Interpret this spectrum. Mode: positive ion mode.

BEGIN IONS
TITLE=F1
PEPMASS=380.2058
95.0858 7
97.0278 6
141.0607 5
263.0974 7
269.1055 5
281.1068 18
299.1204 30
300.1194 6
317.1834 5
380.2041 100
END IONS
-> Ion formula probably C20H30NO6+. Retention time: 9.4 min.

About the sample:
Species: Citrus sinensis
Instrument: maXis 4G
Study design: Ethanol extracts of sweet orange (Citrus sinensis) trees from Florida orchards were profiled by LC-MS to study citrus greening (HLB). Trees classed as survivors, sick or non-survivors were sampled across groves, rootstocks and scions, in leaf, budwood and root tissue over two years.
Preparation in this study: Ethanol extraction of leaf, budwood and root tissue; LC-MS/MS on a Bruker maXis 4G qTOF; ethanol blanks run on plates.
Strain: Hamlin scion
Setting: orchard grove
Extract: ethanol
Material: Leaf
Disease rating: 1
Genotype: rootstock Swingle
Project: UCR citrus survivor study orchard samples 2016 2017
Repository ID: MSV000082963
